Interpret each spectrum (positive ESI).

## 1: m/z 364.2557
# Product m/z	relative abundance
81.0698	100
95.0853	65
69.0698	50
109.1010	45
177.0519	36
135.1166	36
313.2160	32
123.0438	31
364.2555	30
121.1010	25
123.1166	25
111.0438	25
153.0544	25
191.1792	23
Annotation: Likely formula C22H34O4 ([M+H]+, ion C22H35O4+). The selected precursor is its M+1 isotope peak. RT = 418 s

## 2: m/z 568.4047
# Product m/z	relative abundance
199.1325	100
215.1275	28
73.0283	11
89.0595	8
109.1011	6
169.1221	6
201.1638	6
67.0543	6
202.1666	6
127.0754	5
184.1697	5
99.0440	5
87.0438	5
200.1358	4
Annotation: Formula candidates: C28H58NO10+ 0.68. The first would be C28H54O10 as [M+NH4]+. If C28H58NO10+: fragments: 215.1275 C11H19O4+, 199.1325 C11H19O3+. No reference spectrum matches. RT = 470 s

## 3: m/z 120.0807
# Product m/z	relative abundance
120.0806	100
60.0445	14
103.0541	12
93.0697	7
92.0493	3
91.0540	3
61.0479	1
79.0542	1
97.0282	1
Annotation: Mass differences fit NH3 to 103.0541, HCN to 93.0697, C2H4 to 92.0493. Ion formula C8H10N+; adduct and structure open. May be an in-source fragment. RT = 168 s

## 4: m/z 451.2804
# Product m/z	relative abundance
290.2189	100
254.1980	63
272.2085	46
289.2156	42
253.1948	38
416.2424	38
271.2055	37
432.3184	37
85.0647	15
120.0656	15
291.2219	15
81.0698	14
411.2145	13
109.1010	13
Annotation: Tentative composition C27H40NaO4+. Another ion of the same compound would help confirm this. RT = 326 s

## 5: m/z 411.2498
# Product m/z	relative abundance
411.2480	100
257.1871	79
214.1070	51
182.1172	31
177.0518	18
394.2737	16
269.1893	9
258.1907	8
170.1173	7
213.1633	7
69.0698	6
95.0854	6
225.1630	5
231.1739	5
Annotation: Tentative composition C19H40O7P+. This scan alone may not settle the call. RT = 411 s

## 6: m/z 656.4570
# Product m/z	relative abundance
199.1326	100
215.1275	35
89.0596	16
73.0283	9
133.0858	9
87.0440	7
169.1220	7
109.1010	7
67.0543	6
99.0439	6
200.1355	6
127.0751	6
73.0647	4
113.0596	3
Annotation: Fragment formulas: 215.1275 C11H19O4+, 199.1326 C11H19O3+. Likely formula C32H62O12 ([M+NH4]+, ion C32H66NO12+). RT = 468 s

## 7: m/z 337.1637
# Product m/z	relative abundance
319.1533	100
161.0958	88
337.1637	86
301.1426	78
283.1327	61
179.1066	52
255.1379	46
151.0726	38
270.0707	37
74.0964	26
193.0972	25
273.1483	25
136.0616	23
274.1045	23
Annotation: Mass differences fit H2O to 319.1533, 2 H2O to 301.1426, 3 H2O to 283.1327, CH2O2 + H2O to 273.1483. By mass alone: 136.0616 C5H6N5+, 74.0964 C4H12N+. Possible markers: 136.0616 (protonated adenine). No confident formula. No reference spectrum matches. RT = 166 s

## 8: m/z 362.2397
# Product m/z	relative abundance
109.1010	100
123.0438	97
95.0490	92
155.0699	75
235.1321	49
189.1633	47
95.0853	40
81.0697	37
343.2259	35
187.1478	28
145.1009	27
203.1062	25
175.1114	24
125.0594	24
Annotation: Tentative composition C22H33O4+. The selected precursor is its M+1 isotope peak. RT = 340 s

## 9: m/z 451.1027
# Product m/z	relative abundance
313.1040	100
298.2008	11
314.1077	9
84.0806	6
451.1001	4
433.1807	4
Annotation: Likely formula C19H24O9S ([M+Na]+, ion C19H24NaO9S+). Another ion of the same compound would help confirm this. RT = 198 s

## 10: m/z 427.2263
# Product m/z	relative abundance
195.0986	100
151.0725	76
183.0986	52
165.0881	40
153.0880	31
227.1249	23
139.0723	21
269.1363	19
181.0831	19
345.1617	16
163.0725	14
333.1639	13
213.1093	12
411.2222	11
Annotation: No confident formula. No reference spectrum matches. RT = 155 s

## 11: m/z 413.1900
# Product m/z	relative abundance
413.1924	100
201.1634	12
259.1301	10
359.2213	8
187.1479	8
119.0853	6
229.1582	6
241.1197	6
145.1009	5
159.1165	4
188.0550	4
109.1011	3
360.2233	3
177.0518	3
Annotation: By mass alone: 159.1165 C12H15+, 145.1009 C11H13+, 119.0853 C9H11+, 109.1011 C8H13+. No confident formula. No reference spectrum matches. RT = 266 s

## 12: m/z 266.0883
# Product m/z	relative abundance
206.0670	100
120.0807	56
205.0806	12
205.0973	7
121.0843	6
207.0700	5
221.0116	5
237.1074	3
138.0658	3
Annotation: Mass differences fit C2H4O2 to 206.0670. By mass alone: 120.0807 C8H10N+. Possible markers: 120.0807 (phenylalanine immonium). No confident formula. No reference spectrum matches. RT = 91 s

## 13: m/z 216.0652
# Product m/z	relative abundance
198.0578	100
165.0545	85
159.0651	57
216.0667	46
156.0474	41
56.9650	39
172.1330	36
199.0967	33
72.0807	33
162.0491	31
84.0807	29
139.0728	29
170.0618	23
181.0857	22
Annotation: By mass alone: 72.0807 C4H10N+. No confident formula. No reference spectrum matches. RT = 175 s

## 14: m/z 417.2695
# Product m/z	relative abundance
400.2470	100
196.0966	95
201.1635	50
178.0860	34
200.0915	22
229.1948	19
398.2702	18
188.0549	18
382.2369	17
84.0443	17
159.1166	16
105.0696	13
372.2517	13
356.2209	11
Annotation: By mass alone: 159.1166 C12H15+, 105.0696 C8H9+, 84.0443 C4H6NO+. Possible markers: 84.0443 (glutamate or glutamine fragment). No confident formula. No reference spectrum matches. RT = 438 s

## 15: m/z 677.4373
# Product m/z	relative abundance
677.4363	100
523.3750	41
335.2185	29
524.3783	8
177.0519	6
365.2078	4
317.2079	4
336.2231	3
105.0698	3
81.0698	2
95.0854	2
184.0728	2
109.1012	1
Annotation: By mass alone: 105.0698 C8H9+, 95.0854 C7H11+, 81.0698 C6H9+. No confident formula. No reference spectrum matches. RT = 493 s

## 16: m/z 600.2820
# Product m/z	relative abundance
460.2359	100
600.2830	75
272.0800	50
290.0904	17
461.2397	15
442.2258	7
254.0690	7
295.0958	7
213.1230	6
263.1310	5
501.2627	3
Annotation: Formula candidates: C32H43ClN3O6+ 0.10. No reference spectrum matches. RT = 236 s

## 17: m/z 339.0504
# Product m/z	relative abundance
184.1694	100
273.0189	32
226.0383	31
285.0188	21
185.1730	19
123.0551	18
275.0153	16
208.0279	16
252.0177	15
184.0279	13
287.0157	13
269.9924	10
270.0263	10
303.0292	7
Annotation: Mass differences fit 3 H2O to 285.0188. By mass alone: 123.0551 C6H7N2O+. No confident formula. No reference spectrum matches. RT = 79 s

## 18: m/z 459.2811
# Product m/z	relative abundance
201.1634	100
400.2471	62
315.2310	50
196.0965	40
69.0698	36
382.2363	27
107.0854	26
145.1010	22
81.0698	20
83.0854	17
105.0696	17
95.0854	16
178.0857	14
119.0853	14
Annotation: By mass alone: 145.1010 C11H13+, 107.0854 C8H11+, 83.0854 C6H11+, 81.0698 C6H9+, 69.0698 C5H9+. No confident formula. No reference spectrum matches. RT = 439 s

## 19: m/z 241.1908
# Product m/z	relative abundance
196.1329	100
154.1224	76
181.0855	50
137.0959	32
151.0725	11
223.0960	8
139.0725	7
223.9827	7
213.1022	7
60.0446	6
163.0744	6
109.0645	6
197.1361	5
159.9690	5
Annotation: Mass differences fit C2H7N to 196.1329. Likely formula C13H21NO2 ([M+NH4]+, ion C13H25N2O2+). RT = 180 s

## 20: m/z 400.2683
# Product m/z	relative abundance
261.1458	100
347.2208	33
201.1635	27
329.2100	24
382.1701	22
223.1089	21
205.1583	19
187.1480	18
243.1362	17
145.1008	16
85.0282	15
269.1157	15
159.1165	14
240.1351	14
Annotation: Tentative composition C21H38NO6+. RT = 235 s

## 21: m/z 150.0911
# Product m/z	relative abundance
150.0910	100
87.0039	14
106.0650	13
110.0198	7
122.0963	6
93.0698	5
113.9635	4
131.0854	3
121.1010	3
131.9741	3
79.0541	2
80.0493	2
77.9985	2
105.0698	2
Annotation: Mass differences fit CO to 122.0963, CH3NO to 105.0698. Ion formula C9H12NO+; adduct and structure open. RT = 188 s

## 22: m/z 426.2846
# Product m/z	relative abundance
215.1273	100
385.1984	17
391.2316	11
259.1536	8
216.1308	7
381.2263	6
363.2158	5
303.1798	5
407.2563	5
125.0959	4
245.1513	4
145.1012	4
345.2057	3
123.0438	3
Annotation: Tentative composition C23H40NO6+. Another ion of the same compound would help confirm this. RT = 244 s

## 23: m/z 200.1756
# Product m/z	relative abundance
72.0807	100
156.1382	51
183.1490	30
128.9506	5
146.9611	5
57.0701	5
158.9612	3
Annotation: Mass differences fit NH3 to 183.1490. Likely formula C10H18N2O ([M+NH4]+, ion C10H22N3O+). RT = 213 s

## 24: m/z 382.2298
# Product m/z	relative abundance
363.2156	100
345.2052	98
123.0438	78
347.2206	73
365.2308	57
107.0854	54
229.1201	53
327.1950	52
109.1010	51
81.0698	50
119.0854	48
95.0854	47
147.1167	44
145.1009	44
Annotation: Tentative composition C21H33O6+. The selected precursor is its M+1 isotope peak. RT = 274 s

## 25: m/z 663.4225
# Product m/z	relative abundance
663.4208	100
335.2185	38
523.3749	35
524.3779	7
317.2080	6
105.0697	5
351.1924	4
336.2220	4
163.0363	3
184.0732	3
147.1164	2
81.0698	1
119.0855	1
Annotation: Tentative composition C39H60NaO7+. Another ion of the same compound would help confirm this. RT = 436 s

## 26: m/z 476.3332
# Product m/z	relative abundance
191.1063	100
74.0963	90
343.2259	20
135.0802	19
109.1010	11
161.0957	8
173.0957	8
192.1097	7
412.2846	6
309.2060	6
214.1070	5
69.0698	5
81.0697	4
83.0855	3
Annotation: Tentative composition C26H47NNaO5+. Another ion of the same compound would help confirm this. RT = 399 s

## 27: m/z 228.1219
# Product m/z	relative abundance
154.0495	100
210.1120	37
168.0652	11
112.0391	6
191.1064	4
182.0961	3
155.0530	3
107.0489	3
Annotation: Mass differences fit H2O to 210.1120. Tentative composition C11H18NO4+. Another ion of the same compound would help confirm this. RT = 236 s

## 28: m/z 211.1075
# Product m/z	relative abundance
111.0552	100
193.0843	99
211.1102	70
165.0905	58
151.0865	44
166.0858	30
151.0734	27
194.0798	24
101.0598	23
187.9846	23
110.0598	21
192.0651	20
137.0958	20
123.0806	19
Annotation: Mass differences fit CH3NO to 166.0858, C2H4O2 to 151.0865. By mass alone: 151.0865 C8H11N2O+, 137.0958 C9H13O+, 111.0552 C5H7N2O+, 110.0598 C6H8NO+, 101.0598 C5H9O2+. No confident formula. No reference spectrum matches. RT = 111 s

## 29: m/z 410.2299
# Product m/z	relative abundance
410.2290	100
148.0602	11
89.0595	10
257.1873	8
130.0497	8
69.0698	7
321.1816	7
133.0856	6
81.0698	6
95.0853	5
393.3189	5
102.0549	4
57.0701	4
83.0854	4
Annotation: Likely formula C23H33NO4 ([M+Na]+, ion C23H33NNaO4+). This scan alone may not settle the call. RT = 416 s

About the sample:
Organism: Alternaria
Acquired on: Q Exactive
Preparation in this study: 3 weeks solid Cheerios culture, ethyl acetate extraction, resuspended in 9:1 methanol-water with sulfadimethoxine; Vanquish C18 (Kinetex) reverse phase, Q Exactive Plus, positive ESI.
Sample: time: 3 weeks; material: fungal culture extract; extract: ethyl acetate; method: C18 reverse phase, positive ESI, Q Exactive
Study: Chemical and Genetic Fungal Diversity
